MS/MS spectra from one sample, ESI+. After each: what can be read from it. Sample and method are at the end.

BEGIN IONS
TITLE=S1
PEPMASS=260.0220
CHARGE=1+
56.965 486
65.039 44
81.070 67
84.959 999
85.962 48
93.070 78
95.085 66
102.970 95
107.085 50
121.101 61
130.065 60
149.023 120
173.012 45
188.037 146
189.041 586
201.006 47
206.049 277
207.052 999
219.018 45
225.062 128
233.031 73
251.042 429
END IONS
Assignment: Probably not a sample metabolite as such: calcium adduct ion, CaC11H10NO4+. Retention time: 11.1 min.

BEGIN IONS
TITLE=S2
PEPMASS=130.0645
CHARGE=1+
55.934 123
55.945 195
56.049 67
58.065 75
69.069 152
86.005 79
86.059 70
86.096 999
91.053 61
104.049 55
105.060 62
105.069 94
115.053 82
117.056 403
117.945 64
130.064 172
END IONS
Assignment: Composition C9H8N+; not identified further. Possibly formed in the source. Some main peaks are unassigned, so the spectrum may be mixed. Retention time: 11.2 min.

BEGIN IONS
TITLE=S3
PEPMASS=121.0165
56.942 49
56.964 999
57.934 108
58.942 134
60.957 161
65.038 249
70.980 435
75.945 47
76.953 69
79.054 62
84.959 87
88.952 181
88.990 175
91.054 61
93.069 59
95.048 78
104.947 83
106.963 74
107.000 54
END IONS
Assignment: Reads as inorganic or metal-containing ion. Retention time: 11.1 min.

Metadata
Organism: Homo sapiens
MS platform: Orbitrap Fusion Lumos
Preparation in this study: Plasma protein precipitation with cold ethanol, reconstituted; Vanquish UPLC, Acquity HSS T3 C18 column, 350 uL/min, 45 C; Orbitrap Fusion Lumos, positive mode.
Extract: cold ethanol protein precipitation
Material: plasma (NIST RM 8231 suite)
Group: suite 2 material C
Method: C18 HSS T3, positive mode
Title: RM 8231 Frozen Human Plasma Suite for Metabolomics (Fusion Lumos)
